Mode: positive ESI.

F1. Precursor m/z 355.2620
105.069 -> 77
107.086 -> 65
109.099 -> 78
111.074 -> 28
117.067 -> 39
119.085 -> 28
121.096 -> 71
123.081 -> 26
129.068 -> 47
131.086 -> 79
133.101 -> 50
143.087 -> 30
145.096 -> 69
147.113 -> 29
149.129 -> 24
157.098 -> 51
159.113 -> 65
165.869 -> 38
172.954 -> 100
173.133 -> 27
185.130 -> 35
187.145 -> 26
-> Low-mass fragments fit 149.129 C6H17N2O2+, 147.113 C6H15N2O2+, 131.086 C10H11+. It comes off at 29.2 min.

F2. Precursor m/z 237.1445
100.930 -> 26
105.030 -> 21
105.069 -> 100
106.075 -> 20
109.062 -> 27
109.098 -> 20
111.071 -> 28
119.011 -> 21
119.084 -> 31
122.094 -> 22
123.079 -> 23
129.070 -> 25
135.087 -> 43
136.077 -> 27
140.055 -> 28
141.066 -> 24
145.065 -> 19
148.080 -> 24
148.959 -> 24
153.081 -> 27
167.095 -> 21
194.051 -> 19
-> Unknown. It comes off at 29.5 min.

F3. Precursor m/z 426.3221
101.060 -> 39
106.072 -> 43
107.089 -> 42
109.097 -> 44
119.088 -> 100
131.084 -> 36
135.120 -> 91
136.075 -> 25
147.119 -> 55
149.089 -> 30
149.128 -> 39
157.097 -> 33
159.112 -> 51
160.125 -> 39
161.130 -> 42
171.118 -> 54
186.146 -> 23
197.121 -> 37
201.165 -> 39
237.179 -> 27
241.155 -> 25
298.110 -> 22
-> Ion formula probably C24H44NO5+. Much of the strong signal is not assigned to this ion. It comes off at 29.3 min.

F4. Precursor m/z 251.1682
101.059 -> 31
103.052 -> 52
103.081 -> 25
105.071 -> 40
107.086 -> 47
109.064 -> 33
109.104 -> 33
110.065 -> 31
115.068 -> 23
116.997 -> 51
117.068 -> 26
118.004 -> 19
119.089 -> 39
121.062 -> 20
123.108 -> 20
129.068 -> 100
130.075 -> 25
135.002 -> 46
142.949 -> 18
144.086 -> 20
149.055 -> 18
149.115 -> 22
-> No annotation. It comes off at 29.3 min.

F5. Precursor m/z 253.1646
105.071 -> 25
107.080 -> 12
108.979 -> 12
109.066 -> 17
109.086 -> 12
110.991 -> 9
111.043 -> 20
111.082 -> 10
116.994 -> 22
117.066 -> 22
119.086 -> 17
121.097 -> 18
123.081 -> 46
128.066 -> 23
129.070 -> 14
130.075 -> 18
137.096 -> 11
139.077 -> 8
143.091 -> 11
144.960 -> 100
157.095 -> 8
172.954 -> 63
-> Low-mass fragments fit 121.097 C4H13N2O2+, 117.066 C4H9N2O2+. It comes off at 29.4 min.

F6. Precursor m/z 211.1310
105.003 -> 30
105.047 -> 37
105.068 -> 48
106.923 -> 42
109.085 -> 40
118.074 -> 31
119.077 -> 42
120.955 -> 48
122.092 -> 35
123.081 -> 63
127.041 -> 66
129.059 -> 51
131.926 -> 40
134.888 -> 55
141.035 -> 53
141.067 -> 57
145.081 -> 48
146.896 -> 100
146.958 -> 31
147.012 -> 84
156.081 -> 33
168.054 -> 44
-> No annotation. It comes off at 29.3 min.

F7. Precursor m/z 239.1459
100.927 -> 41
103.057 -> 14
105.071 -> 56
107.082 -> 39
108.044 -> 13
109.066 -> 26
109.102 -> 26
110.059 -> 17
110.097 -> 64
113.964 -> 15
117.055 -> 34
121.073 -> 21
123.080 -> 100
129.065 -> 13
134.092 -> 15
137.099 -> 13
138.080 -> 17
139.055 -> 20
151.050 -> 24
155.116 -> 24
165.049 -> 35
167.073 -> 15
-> Low-mass fragments fit 109.102 C8H13+. It comes off at 29.1 min.

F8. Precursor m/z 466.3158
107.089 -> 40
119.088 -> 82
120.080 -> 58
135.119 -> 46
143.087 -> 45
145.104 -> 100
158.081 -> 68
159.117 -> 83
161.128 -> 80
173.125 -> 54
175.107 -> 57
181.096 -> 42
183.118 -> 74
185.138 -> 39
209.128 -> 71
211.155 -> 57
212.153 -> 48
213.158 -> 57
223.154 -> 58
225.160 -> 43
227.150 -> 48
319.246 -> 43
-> The ion is C26H44NO6+. This scan alone may not settle the call. Much of the strong signal is not assigned to this ion. It comes off at 29.5 min.

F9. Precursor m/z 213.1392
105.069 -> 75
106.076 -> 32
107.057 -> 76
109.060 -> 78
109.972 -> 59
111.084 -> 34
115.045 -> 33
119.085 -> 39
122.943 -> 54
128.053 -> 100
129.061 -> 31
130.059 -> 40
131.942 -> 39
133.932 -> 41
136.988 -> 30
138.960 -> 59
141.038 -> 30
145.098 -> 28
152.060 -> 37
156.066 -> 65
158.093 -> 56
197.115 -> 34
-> Ion formula probably C14H17N2+. This spectrum alone may not be enough to confirm it. Much of the strong signal is not assigned to this ion. It comes off at 29.5 min.

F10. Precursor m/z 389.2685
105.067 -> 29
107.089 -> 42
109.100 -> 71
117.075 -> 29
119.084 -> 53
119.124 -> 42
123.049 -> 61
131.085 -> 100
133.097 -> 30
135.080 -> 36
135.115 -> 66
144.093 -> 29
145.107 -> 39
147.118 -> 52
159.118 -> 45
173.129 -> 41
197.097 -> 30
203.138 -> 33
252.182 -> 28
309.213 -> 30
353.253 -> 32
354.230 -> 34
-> Ion formula probably C24H37O4+. This scan alone may not settle the call. Much of the strong signal is not assigned to this ion. It comes off at 29.0 min.

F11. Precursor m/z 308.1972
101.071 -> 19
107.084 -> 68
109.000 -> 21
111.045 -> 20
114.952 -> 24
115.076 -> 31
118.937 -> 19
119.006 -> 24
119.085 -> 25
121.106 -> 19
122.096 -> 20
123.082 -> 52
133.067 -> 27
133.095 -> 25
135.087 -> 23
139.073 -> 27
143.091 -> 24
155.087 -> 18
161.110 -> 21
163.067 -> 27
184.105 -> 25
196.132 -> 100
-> Low-mass fragments fit 122.096 C8H12N+, 115.076 C6H11O2+, 101.071 C4H9N2O+. It comes off at 29.4 min.

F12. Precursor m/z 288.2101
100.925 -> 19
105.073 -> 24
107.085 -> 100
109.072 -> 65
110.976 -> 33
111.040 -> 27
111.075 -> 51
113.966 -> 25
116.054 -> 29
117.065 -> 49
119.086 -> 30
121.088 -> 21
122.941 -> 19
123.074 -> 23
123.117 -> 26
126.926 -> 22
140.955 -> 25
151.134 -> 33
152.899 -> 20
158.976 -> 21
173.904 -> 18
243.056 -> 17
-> Low-mass fragments fit 123.117 C9H15+. It comes off at 29.1 min.

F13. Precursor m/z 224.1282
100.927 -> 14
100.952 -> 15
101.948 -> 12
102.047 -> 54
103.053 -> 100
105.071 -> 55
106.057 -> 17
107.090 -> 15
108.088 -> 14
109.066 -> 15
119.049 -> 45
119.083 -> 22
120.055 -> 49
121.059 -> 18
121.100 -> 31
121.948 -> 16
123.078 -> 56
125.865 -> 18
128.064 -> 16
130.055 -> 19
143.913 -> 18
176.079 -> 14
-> Ion formula probably C12H18NO3+. It comes off at 29.4 min.

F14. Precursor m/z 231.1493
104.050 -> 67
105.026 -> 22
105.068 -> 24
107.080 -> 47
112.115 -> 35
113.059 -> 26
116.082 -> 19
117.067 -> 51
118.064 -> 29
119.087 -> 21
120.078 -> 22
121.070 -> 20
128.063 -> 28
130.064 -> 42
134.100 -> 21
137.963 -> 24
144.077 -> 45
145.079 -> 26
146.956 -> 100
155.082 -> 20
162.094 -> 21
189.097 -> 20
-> Low-mass fragments fit 104.050 C7H6N+. It comes off at 29.3 min.

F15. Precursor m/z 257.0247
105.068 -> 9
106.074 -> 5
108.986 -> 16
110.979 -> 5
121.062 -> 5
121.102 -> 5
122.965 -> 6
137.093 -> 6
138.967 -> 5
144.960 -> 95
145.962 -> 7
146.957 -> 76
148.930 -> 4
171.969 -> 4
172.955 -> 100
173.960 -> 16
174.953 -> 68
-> Likely inorganic or metal-containing ion. Estimated probability 0.80. It comes off at 29.5 min.

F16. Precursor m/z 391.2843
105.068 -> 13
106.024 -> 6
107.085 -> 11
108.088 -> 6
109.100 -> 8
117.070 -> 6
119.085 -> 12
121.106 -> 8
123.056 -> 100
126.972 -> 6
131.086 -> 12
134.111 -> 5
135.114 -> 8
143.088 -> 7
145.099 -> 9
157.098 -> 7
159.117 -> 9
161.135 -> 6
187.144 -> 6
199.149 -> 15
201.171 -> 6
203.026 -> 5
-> Ion formula probably C24H39O4+. Much of the strong signal is not assigned to this ion. It comes off at 29.3 min.

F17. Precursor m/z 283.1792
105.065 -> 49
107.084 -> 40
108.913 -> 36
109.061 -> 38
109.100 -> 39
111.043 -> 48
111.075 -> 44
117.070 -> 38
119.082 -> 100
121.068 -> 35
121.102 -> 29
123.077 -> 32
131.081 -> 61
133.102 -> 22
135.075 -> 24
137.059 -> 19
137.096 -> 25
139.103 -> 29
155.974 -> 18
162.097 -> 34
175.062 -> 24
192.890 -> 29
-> Low-mass fragments fit 133.102 C10H13+, 119.082 C4H11N2O2+, 117.070 C9H9+. It comes off at 29.1 min.

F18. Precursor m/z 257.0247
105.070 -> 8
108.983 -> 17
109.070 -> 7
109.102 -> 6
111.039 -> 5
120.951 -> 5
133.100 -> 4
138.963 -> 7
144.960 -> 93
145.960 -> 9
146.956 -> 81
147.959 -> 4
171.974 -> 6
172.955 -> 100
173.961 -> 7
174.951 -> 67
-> Likely inorganic or metal-containing ion. Estimated probability 0.80. It comes off at 29.1 min.

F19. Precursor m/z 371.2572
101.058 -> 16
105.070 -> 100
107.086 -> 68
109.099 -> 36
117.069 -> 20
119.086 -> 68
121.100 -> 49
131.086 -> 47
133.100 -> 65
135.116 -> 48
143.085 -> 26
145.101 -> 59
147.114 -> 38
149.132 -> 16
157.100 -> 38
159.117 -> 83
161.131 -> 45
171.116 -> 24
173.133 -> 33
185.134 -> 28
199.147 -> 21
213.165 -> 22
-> Ion formula probably C24H35O3+. Estimated probability 0.80. It comes off at 29.4 min.
Annotated peaks: m/z 105.070 C8H9+; m/z 107.086 C8H11+; m/z 119.086 C9H11+; m/z 131.086 C10H11+; m/z 133.100 C10H13+; m/z 143.085 C11H11+; m/z 145.101 C11H13+; m/z 149.132 C11H17+; m/z 159.117 C12H15+; m/z 171.116 C13H15+; m/z 173.133 C13H17+ (C11H18O3 lost); m/z 185.134 C14H17+ (C10H18O3 lost); m/z 213.165 C16H21+ (C8H14O3 lost)

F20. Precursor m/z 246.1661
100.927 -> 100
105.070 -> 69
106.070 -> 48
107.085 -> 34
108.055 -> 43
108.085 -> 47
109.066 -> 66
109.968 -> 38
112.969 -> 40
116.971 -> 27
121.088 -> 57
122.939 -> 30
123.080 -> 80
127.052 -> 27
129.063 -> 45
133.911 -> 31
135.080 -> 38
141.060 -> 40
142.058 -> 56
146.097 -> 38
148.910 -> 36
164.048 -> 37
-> No annotation. It comes off at 29.1 min.

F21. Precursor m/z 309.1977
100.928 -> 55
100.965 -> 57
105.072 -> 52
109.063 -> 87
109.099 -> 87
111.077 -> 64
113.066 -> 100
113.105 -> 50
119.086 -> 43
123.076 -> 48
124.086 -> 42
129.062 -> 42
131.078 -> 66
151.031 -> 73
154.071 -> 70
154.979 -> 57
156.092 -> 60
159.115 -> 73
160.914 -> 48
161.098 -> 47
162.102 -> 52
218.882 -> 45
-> Unknown. It comes off at 29.1 min.

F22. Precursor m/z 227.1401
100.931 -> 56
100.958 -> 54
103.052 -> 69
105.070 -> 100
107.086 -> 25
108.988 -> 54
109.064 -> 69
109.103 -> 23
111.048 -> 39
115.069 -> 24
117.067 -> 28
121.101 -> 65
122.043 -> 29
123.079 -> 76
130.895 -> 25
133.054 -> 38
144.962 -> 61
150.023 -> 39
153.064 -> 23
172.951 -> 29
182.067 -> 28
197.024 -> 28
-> Low-mass fragments fit 121.101 C9H13+, 105.070 C8H9+. It comes off at 29.2 min.

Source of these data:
Listed for the study as a whole: rat, mouse
Acquired on: 6530 QTOF/MS
Preparation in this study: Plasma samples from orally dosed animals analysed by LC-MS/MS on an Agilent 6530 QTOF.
Sample metadata: time: 1 h; material: plasma
Data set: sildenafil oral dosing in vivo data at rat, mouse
Keywords: sildenafil, in vivo, oral dosing, rat, mouse
